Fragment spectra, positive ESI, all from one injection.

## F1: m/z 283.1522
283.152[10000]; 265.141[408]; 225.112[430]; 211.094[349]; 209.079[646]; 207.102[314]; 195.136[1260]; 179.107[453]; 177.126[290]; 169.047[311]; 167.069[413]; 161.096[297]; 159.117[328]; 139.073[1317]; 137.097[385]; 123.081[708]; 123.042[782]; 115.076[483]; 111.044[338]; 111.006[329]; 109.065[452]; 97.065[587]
Likely formula C13H24O5 ([M+Na]+, ion C13H24NaO5+). It comes off at 2.6 min.
Annotated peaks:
97.065: C6H9O+
109.065: C7H9O+
111.006: C3H4NaO3+
111.044: C6H7O2+
115.076: C6H11O2+
123.042: C5H8NaO2+
139.073: C6H12NaO2+
159.117: C12H15+
161.096: C11H13O+
167.069: C7H12NaO3+
169.047: C6H10NaO4+
179.107: C11H15O2+
195.136: C10H20NaO2+ loss of C3H4O3
209.079: C9H14NaO4+ loss of C4H10O
211.094: C9H16NaO4+ loss of C4H8O
265.141: C13H22NaO4+ loss of H2O
283.152: C13H24NaO5+ precursor

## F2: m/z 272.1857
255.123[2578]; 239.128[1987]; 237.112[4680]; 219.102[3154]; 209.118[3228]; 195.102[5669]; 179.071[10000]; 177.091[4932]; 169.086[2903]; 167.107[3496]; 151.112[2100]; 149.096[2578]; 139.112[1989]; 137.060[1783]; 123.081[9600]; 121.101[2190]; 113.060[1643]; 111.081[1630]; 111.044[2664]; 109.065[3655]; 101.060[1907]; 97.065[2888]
Likely formula C14H22O4 ([M+NH4]+, ion C14H26NO4+). A better scan would help confirm this. It comes off at 2.6 min.
Annotated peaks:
97.065: C6H9O+
101.060: C5H9O2+
109.065: C7H9O+
111.044: C6H7O2+
111.081: C7H11O+
113.060: C6H9O2+
137.060: C8H9O2+
139.112: C9H15O+
149.096: C10H13O+
151.112: C10H15O+
167.107: C10H15O2+
169.086: C9H13O3+
177.091: C11H13O2+ loss of C3H13NO2
195.102: C11H15O3+ loss of C3H11NO
209.118: C12H17O3+ loss of C2H9NO

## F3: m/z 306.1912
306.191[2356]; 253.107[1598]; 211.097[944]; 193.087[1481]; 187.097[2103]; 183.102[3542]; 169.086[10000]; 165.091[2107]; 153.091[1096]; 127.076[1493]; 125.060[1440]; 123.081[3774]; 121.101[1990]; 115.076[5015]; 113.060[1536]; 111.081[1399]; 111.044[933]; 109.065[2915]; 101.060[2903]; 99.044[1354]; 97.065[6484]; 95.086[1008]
Ion formula probably C14H28NO6+. Another ion of the same compound would help confirm this. It comes off at 2.6 min.
Annotated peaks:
95.086: C7H11+
97.065: C6H9O+
99.044: C5H7O2+
101.060: C5H9O2+
109.065: C7H9O+
111.044: C6H7O2+
111.081: C7H11O+
113.060: C6H9O2+
115.076: C6H11O2+
125.060: C7H9O2+
127.076: C7H11O2+
153.091: C9H13O2+
165.091: C10H13O2+
187.097: C9H15O4+
193.087: C11H13O3+
211.097: C11H15O4+ loss of C3H13NO2
306.191: C14H28NO6+ precursor

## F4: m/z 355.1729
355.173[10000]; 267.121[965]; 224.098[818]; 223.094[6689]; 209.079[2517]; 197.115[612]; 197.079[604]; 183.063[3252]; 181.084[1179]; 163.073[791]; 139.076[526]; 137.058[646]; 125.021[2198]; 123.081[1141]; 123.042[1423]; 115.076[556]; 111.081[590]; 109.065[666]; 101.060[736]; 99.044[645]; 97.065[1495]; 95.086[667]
Likely formula C16H28O7 ([M+Na]+, ion C16H28NaO7+). It comes off at 2.8 min.
Annotated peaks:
95.086: C7H11+
97.065: C6H9O+
99.044: C5H7O2+
101.060: C5H9O2+
109.065: C7H9O+
111.081: C7H11O+
115.076: C6H11O2+
123.042: C5H8NaO2+
125.021: C4H6NaO3+
137.058: C6H10NaO2+
139.076: C8H11O2+
163.073: C8H12NaO2+
181.084: C8H14NaO3+
183.063: C7H12NaO4+
197.079: C8H14NaO4+
197.115: C9H18NaO3+
209.079: C9H14NaO4+
223.094: C10H16NaO4+
267.121: C12H20NaO5+ loss of C4H8O2
355.173: C16H28NaO7+ precursor

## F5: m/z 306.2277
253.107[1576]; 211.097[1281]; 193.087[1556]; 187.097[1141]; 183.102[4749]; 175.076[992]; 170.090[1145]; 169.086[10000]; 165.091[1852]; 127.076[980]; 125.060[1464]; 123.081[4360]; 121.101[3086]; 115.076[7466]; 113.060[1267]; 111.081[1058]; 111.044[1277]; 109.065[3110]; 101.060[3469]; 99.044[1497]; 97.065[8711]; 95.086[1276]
Ion formula probably C15H32NO5+. Another ion of the same compound would help confirm this. It comes off at 2.6 min.
Annotated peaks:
95.086: C7H11+
97.065: C6H9O+
99.044: C5H7O2+
101.060: C5H9O2+
109.065: C7H9O+
111.044: C6H7O2+
111.081: C7H11O+
113.060: C6H9O2+
115.076: C6H11O2+
125.060: C7H9O2+
127.076: C7H11O2+
165.091: C10H13O2+

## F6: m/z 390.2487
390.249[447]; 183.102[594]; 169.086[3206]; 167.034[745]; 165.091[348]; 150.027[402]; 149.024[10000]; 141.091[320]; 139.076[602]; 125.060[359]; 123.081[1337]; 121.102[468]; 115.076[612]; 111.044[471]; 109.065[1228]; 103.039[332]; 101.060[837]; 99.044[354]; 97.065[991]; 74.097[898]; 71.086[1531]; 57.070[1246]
Ion formula probably C19H36NO7+. A better scan would help confirm this. It comes off at 2.7 min.
Annotated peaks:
57.070: C4H9+
71.086: C5H11+
97.065: C6H9O+
101.060: C5H9O2+
109.065: C7H9O+
111.044: C6H7O2+
115.076: C6H11O2+
139.076: C8H11O2+
149.024: C8H5O3+
167.034: C8H7O4+
169.086: C9H13O3+
183.102: C10H15O3+
390.249: C19H36NO7+ precursor

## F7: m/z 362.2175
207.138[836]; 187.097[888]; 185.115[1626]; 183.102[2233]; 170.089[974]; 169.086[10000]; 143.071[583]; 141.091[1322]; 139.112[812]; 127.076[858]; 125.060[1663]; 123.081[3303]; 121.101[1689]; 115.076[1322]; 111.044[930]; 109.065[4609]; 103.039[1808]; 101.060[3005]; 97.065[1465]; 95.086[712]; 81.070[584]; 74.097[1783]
Likely formula C17H28O7 ([M+NH4]+, ion C17H32NO7+). It comes off at 2.6 min.
Annotated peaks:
81.070: C6H9+
95.086: C7H11+
97.065: C6H9O+
101.060: C5H9O2+
103.039: C4H7O3+
109.065: C7H9O+
111.044: C6H7O2+
115.076: C6H11O2+
125.060: C7H9O2+
127.076: C7H11O2+
139.112: C9H15O+
141.091: C8H13O2+
143.071: C7H11O3+
169.086: C9H13O3+
183.102: C10H15O3+
187.097: C9H15O4+

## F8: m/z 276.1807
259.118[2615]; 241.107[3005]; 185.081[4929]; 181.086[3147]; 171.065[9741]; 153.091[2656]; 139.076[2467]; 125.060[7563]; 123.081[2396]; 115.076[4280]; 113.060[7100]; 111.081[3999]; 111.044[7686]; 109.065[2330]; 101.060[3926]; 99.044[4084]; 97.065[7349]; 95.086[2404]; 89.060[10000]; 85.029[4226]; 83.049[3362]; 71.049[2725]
Likely formula C13H22O5 ([M+NH4]+, ion C13H26NO5+). It comes off at 2.8 min.
Annotated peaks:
71.049: C4H7O+
83.049: C5H7O+
85.029: C4H5O2+
89.060: C4H9O2+
95.086: C7H11+
97.065: C6H9O+
99.044: C5H7O2+
101.060: C5H9O2+
109.065: C7H9O+
111.044: C6H7O2+
111.081: C7H11O+
113.060: C6H9O2+
115.076: C6H11O2+
125.060: C7H9O2+
139.076: C8H11O2+
181.086: C10H13O3+ loss of C3H13NO2

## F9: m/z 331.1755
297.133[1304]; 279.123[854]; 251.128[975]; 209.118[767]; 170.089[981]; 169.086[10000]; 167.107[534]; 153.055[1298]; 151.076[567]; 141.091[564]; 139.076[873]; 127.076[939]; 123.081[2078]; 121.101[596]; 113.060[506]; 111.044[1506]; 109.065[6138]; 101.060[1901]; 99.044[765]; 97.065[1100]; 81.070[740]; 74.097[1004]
Ion formula probably C16H27O7+. It comes off at 2.6 min.
Annotated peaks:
81.070: C6H9+
97.065: C6H9O+
99.044: C5H7O2+
101.060: C5H9O2+
109.065: C7H9O+
111.044: C6H7O2+
113.060: C6H9O2+
127.076: C7H11O2+
139.076: C8H11O2+
141.091: C8H13O2+
151.076: C9H11O2+
153.055: C8H9O3+
167.107: C10H15O2+
169.086: C9H13O3+
209.118: C12H17O3+
251.128: C14H19O4+ loss of C2H8O3
279.123: C15H19O5+ loss of CH8O2
297.133: C15H21O6+ loss of CH6O

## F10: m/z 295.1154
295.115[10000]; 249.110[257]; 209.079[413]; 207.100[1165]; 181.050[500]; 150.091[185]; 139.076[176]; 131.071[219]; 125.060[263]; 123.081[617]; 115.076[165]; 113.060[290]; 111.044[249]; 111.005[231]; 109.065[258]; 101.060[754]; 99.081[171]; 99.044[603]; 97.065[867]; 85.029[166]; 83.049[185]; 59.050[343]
Ion formula probably C13H20NaO6+. It comes off at 2.6 min.
Annotated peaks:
59.050: C3H7O+
83.049: C5H7O+
85.029: C4H5O2+
97.065: C6H9O+
99.044: C5H7O2+
99.081: C6H11O+
101.060: C5H9O2+
109.065: C7H9O+
111.005: C3H4NaO3+
111.044: C6H7O2+
113.060: C6H9O2+
115.076: C6H11O2+
125.060: C7H9O2+
131.071: C6H11O3+
139.076: C8H11O2+
181.050: C9H9O4+
207.100: C10H16NaO3+ loss of C3H4O3
209.079: C9H14NaO4+ loss of C4H6O2
249.110: C12H18NaO4+ loss of CH2O2
295.115: C13H20NaO6+ precursor

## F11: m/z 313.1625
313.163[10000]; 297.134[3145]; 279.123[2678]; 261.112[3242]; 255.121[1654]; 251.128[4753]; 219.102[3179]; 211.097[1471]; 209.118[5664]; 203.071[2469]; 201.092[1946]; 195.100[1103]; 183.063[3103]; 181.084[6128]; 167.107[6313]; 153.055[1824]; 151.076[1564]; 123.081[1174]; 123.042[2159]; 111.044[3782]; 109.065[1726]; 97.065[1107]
Ion formula probably C14H26NaO6+. It comes off at 2.8 min.
Annotated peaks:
97.065: C6H9O+
109.065: C7H9O+
111.044: C6H7O2+
123.042: C5H8NaO2+
151.076: C9H11O2+
153.055: C8H9O3+
167.107: C10H15O2+
181.084: C8H14NaO3+
183.063: C7H12NaO4+
195.100: C9H16NaO3+
209.118: C12H17O3+
211.097: C11H15O4+
255.121: C11H20NaO5+ loss of C3H6O
313.163: C14H26NaO6+ precursor

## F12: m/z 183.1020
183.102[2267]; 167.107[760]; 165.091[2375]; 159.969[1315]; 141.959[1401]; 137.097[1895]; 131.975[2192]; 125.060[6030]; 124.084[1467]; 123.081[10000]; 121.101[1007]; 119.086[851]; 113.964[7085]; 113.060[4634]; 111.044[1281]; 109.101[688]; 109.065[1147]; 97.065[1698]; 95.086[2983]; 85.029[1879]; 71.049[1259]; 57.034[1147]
Likely formula C10H14O3 ([M+H]+, ion C10H15O3+). It comes off at 2.7 min.
Annotated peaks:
57.034: C3H5O+
71.049: C4H7O+
85.029: C4H5O2+ loss of C6H10O
95.086: C7H11+ loss of C3H4O3
97.065: C6H9O+ loss of C4H6O2
109.065: C7H9O+ loss of C3H6O2
109.101: C8H13+ loss of C2H2O3
111.044: C6H7O2+ loss of C4H8O
113.060: C6H9O2+ loss of C4H6O
119.086: C9H11+ loss of CH2O2 + H2O
125.060: C7H9O2+ loss of C3H6O
165.091: C10H13O2+ loss of H2O
183.102: C10H15O3+ precursor

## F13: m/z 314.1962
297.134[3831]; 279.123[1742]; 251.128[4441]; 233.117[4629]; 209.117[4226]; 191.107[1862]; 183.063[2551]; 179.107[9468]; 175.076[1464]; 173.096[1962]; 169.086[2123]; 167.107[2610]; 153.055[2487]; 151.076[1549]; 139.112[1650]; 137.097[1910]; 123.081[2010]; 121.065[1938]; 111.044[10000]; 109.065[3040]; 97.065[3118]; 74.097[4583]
Ion formula probably C16H28NO5+. It comes off at 2.7 min.
Annotated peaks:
97.065: C6H9O+
109.065: C7H9O+
111.044: C6H7O2+
121.065: C8H9O+
139.112: C9H15O+
151.076: C9H11O2+
153.055: C8H9O3+
167.107: C10H15O2+
169.086: C9H13O3+
179.107: C11H15O2+
209.117: C12H17O3+
233.117: C14H17O3+ loss of C2H11NO2
251.128: C14H19O4+ loss of C2H9NO

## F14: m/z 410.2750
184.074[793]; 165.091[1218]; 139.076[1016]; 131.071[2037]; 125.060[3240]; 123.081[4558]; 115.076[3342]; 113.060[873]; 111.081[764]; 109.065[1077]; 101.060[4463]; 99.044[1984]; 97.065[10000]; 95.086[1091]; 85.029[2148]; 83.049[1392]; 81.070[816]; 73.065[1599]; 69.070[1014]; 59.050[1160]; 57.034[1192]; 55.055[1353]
Likely formula C19H36O8 ([M+NH4]+, ion C19H40NO8+). It comes off at 2.6 min.
Annotated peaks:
55.055: C4H7+
57.034: C3H5O+
59.050: C3H7O+
69.070: C5H9+
73.065: C4H9O+
81.070: C6H9+
83.049: C5H7O+
85.029: C4H5O2+
95.086: C7H11+
97.065: C6H9O+
99.044: C5H7O2+
101.060: C5H9O2+
109.065: C7H9O+
111.081: C7H11O+
113.060: C6H9O2+
115.076: C6H11O2+
125.060: C7H9O2+
131.071: C6H11O3+
139.076: C8H11O2+
165.091: C10H13O2+

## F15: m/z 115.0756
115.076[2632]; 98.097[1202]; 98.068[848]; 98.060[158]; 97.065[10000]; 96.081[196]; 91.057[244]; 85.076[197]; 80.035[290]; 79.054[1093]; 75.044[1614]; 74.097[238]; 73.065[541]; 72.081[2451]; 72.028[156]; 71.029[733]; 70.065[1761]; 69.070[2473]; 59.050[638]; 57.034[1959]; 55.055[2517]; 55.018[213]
Losses from the precursor: H2O to 97.065, 2 H2O to 79.054, CH2O2 to 69.070, C2H4O2 to 55.055. Low-mass fragments fit 97.065 C6H9O+, 75.044 C3H7O2+, 73.065 C4H9O+, 70.065 C4H8N+, 69.070 C5H9+, 59.050 C3H7O+, 57.034 C3H5O+, 55.055 C4H7+. Often a marker: 70.065 (proline immonium); isomers are possible. It comes off at 2.6 min.

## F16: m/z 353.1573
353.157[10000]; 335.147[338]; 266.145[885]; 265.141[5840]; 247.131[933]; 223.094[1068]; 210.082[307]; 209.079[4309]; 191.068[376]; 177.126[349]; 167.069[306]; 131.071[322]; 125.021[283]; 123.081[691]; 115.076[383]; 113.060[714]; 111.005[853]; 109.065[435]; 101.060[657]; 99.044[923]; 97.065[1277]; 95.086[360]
Ion formula probably C16H26NaO7+. It comes off at 2.6 min.
Annotated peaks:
95.086: C7H11+
97.065: C6H9O+
99.044: C5H7O2+
101.060: C5H9O2+
109.065: C7H9O+
111.005: C3H4NaO3+
113.060: C6H9O2+
115.076: C6H11O2+
125.021: C4H6NaO3+
131.071: C6H11O3+
167.069: C7H12NaO3+
177.126: C10H18NaO+
191.068: C9H12NaO3+
209.079: C9H14NaO4+
223.094: C10H16NaO4+
247.131: C13H20NaO3+
265.141: C13H22NaO4+ loss of C3H4O3
335.147: C16H24NaO6+ loss of H2O
353.157: C16H26NaO7+ precursor

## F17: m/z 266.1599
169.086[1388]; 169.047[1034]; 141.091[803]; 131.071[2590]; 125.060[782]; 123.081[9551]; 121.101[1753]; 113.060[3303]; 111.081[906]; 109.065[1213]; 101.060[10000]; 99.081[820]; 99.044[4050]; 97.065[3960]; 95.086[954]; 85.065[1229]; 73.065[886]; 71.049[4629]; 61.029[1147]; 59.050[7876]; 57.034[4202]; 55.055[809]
Likely formula C11H20O6 ([M+NH4]+, ion C11H24NO6+). It comes off at 2.8 min.
Annotated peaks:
55.055: C4H7+
57.034: C3H5O+
59.050: C3H7O+
61.029: C2H5O2+
71.049: C4H7O+
73.065: C4H9O+
85.065: C5H9O+
95.086: C7H11+
97.065: C6H9O+
99.044: C5H7O2+
99.081: C6H11O+
101.060: C5H9O2+
109.065: C7H9O+
111.081: C7H11O+
113.060: C6H9O2+
125.060: C7H9O2+
131.071: C6H11O3+
141.091: C8H13O2+
169.086: C9H13O3+ loss of C2H11NO3

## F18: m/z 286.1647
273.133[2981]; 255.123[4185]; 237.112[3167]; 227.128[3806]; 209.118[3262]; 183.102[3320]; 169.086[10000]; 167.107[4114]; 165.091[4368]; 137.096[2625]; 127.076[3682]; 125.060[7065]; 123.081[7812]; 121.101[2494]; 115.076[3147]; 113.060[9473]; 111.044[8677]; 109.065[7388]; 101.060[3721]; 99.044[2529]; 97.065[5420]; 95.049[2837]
Likely formula C14H20O5 ([M+NH4]+, ion C14H24NO5+). A better scan would help confirm this. It comes off at 2.6 min.
Annotated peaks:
95.049: C6H7O+
97.065: C6H9O+
99.044: C5H7O2+
101.060: C5H9O2+
109.065: C7H9O+
111.044: C6H7O2+
113.060: C6H9O2+
115.076: C6H11O2+
125.060: C7H9O2+
127.076: C7H11O2+
165.091: C10H13O2+
167.107: C10H15O2+
169.086: C9H13O3+
183.102: C10H15O3+
209.118: C12H17O3+ loss of C2H7NO2
227.128: C12H19O4+ loss of C2H5NO
237.112: C13H17O4+ loss of CH7NO
255.123: C13H19O5+ loss of CH5N

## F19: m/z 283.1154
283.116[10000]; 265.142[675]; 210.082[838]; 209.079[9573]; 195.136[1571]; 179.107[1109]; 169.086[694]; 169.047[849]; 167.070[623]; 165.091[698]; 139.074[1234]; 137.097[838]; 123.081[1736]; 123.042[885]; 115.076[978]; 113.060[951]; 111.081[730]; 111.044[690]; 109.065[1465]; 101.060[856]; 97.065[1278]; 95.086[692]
Likely formula C12H20O6 ([M+Na]+, ion C12H20NaO6+). It comes off at 2.6 min.
Annotated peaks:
95.086: C7H11+
97.065: C6H9O+
101.060: C5H9O2+
109.065: C7H9O+
111.044: C6H7O2+
111.081: C7H11O+
113.060: C6H9O2+
115.076: C6H11O2+
123.042: C5H8NaO2+
139.074: C6H12NaO2+
165.091: C10H13O2+
167.070: C9H11O3+
169.047: C6H10NaO4+
169.086: C9H13O3+
179.107: C11H15O2+
195.136: C10H20NaO2+ loss of C2O4
209.079: C9H14NaO4+ loss of C3H6O2
283.116: C12H20NaO6+ precursor

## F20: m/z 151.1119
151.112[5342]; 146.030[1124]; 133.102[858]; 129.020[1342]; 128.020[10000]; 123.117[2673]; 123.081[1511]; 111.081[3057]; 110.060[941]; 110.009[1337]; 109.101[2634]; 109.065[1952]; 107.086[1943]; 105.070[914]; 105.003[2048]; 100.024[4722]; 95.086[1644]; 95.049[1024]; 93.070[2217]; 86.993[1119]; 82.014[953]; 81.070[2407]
Composition C10H15O+; not identified further. It comes off at 2.7 min.

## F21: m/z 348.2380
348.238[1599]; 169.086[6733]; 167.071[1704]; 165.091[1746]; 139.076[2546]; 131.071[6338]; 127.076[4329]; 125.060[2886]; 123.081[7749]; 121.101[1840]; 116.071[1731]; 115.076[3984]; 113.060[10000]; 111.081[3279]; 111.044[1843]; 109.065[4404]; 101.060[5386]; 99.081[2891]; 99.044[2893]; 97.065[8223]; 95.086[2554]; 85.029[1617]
Likely formula C17H30O6 ([M+NH4]+, ion C17H34NO6+). It comes off at 2.7 min.
Annotated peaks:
85.029: C4H5O2+
95.086: C7H11+
97.065: C6H9O+
99.044: C5H7O2+
99.081: C6H11O+
101.060: C5H9O2+
109.065: C7H9O+
111.044: C6H7O2+
111.081: C7H11O+
113.060: C6H9O2+
115.076: C6H11O2+
125.060: C7H9O2+
127.076: C7H11O2+
131.071: C6H11O3+
139.076: C8H11O2+
165.091: C10H13O2+
167.071: C9H11O3+
169.086: C9H13O3+
348.238: C17H34NO6+ precursor

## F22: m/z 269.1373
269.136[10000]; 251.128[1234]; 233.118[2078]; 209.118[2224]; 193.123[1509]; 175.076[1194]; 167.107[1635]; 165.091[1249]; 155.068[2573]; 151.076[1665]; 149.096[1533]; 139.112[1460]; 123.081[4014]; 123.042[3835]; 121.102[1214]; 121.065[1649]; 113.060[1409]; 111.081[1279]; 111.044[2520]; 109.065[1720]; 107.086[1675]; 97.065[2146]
Losses from the precursor: H2O to 251.128, 2 H2O to 233.118. Low-mass fragments fit 149.096 C10H13O+, 139.112 C9H15O+, 121.065 C8H9O+, 113.060 C6H9O2+, 111.081 C7H11O+, 111.044 C6H7O2+, 109.065 C7H9O+, 107.086 C8H11+, 97.065 C6H9O+. Tentative formulas, best first: C12H22NaO5+ 0.12. It comes off at 2.6 min.

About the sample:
Organism: Mus musculus
Mass spectrometer: Q Exactive
Study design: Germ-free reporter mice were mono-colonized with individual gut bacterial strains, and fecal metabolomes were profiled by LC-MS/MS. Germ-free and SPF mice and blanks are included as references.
Run details: treatment: mono-colonized with Bacteroides dorei; material: feces
Title: Mono-Colonized GF Reporter Mice
Accession: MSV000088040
